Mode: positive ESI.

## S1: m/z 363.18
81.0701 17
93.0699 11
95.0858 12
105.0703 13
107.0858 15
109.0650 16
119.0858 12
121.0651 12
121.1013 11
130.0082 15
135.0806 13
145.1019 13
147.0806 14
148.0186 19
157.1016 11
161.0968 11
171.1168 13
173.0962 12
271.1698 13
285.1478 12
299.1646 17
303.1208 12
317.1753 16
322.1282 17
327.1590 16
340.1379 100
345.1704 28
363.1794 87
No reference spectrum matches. Formula: undetermined. Fragments with one fitting formula: 171.1168 C13H15+, 157.1016 C12H13+, 145.1019 C11H13+, 121.1013 C9H13+, 121.0651 C8H9O+, 119.0858 C9H11+, 109.0650 C7H9O+, 107.0858 C8H11+, 105.0703 C8H9+, 95.0858 C7H11+, 93.0699 C7H9+, 81.0701 C6H9+. tR 7.0 min.

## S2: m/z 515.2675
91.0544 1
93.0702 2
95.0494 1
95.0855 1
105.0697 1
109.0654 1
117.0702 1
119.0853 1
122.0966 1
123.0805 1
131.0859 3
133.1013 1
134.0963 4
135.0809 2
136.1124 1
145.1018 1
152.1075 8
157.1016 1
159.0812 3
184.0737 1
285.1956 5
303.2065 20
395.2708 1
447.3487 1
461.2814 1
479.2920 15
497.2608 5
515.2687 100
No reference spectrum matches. Formula: undetermined. Fragments with one fitting formula: 152.1075 C9H14NO+, 136.1124 C9H14N+, 135.0809 C9H11O+, 134.0963 C9H12N+, 133.1013 C10H13+, 131.0859 C10H11+, 119.0853 C9H11+, 109.0654 C7H9O+, 105.0697 C8H9+, 95.0855 C7H11+, 95.0494 C6H7O+, 93.0702 C7H9+, 91.0544 C7H7+. tR 7.0 min.

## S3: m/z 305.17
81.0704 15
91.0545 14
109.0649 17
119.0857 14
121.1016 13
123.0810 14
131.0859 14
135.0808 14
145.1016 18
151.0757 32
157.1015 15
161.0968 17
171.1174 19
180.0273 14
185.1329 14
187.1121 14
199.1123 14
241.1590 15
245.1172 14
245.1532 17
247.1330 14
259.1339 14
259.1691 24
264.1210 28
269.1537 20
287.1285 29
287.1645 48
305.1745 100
Likely calcium adduct ion: CaC13H31NO2S+. Estimated probability 0.53. tR 7.1 min.

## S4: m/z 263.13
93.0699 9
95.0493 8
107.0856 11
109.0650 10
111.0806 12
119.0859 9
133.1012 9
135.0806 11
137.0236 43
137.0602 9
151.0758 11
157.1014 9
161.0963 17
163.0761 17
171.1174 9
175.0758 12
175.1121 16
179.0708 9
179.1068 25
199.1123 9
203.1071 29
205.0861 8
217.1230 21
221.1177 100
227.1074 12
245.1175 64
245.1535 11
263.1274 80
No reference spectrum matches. Formula: undetermined. Fragments with one fitting formula: 171.1174 C13H15+, 157.1014 C12H13+, 133.1012 C10H13+, 119.0859 C9H11+, 111.0806 C7H11O+, 109.0650 C7H9O+, 107.0856 C8H11+, 93.0699 C7H9+. tR 7.1 min.

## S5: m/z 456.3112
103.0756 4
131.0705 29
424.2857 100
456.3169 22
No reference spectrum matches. Formula: undetermined. Fragments with one fitting formula: 131.0705 C6H11O3+. tR 7.1 min.

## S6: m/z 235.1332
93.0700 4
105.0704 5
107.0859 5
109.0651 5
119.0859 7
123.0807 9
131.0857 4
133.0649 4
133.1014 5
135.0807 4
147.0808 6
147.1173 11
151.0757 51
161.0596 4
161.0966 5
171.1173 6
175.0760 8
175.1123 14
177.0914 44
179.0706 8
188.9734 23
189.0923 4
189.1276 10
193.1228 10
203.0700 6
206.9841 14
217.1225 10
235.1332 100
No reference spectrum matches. Formula: undetermined. Fragments with one fitting formula: 171.1173 C13H15+, 147.1173 C11H15+, 135.0807 C9H11O+, 133.1014 C10H13+, 131.0857 C10H11+, 123.0807 C8H11O+, 119.0859 C9H11+, 109.0651 C7H9O+, 107.0859 C8H11+, 105.0704 C8H9+, 93.0700 C7H9+. tR 7.2 min.

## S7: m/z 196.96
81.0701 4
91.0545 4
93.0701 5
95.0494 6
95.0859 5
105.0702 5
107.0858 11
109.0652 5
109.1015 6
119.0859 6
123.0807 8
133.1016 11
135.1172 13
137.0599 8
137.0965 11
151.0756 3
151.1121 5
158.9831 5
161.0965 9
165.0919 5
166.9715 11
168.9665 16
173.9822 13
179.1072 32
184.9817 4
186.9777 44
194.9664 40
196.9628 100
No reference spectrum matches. Formula: undetermined. tR 7.3 min.

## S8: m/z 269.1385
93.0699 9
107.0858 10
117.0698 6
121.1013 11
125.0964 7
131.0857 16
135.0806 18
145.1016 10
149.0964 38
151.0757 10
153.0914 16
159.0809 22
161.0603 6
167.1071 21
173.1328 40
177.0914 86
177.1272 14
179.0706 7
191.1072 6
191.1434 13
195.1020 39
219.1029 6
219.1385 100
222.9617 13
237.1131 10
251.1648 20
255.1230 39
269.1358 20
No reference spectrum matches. Formula: undetermined. Fragments with one fitting formula: 149.0964 C10H13O+, 145.1016 C11H13+, 135.0806 C9H11O+, 131.0857 C10H11+, 125.0964 C8H13O+, 121.1013 C9H13+, 117.0698 C9H9+, 107.0858 C8H11+, 93.0699 C7H9+. tR 7.4 min.

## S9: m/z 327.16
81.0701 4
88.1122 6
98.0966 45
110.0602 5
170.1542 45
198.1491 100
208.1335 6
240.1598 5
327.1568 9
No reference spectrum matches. Formula: undetermined. Fragments with one fitting formula: 98.0966 C6H12N+, 88.1122 C5H14N+. tR 7.4 min.

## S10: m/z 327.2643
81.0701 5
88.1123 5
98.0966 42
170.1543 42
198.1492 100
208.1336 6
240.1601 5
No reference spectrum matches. Formula: undetermined. Fragments with one fitting formula: 170.1543 C10H20NO+, 98.0966 C6H12N+, 88.1123 C5H14N+. tR 7.4 min.

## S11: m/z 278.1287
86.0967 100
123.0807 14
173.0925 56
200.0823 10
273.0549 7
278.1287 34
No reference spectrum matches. Formula: undetermined. Fragments with one fitting formula: 173.0925 C7H13N2O3+, 123.0807 C8H11O+, 86.0967 C5H12N+. tR 7.4 min.

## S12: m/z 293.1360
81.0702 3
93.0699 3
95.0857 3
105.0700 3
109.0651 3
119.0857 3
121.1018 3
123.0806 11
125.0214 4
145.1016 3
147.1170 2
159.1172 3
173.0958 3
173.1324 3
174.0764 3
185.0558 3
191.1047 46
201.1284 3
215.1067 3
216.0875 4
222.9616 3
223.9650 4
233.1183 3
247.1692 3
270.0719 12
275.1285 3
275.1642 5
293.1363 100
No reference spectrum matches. Formula: undetermined. Fragments with one fitting formula: 147.1170 C11H15+, 123.0806 C8H11O+, 121.1018 C9H13+, 119.0857 C9H11+, 109.0651 C7H9O+, 105.0700 C8H9+, 95.0857 C7H11+, 93.0699 C7H9+, 81.0702 C6H9+. tR 7.4 min.

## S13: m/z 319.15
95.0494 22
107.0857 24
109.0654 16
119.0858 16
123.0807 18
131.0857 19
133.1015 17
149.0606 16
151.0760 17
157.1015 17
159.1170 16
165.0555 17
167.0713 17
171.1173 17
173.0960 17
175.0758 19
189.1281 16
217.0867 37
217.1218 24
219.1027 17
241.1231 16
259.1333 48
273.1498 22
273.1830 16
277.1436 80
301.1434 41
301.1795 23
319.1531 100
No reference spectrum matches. Formula: undetermined. Fragments with one fitting formula: 167.0713 C9H11O3+, 159.1170 C12H15+, 157.1015 C12H13+, 133.1015 C10H13+, 131.0857 C10H11+, 123.0807 C8H11O+, 119.0858 C9H11+, 109.0654 C7H9O+, 107.0857 C8H11+, 95.0494 C6H7O+. tR 7.4 min.

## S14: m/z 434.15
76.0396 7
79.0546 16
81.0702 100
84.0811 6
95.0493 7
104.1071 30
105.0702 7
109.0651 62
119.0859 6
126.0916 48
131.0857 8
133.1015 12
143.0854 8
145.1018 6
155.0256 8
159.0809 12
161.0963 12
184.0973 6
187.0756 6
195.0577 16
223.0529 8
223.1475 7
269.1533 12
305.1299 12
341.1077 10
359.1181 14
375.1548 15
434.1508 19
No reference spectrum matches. Formula: undetermined. Fragments with one fitting formula: 145.1018 C11H13+, 143.0854 C11H11+, 133.1015 C10H13+, 131.0857 C10H11+, 126.0916 C7H12NO+, 119.0859 C9H11+, 109.0651 C7H9O+, 105.0702 C8H9+, 104.1071 C5H14NO+, 95.0493 C6H7O+, 84.0811 C5H10N+, 81.0702 C6H9+, 79.0546 C6H7+, 76.0396 C2H6NO2+. tR 7.5 min.

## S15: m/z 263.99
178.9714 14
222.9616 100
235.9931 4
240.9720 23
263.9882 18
Likely inorganic or metal-containing ion. Estimated probability 0.80. tR 7.5 min.

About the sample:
Study organism: Pseudonitzschia
Instrument: Q-Exactive
Preparation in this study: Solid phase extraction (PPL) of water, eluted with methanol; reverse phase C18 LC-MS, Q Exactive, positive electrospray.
Extract: unfiltered
Setting: coastal seawater site
Material: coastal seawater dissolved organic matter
Data set: Pseudonitzschia Metabolomes
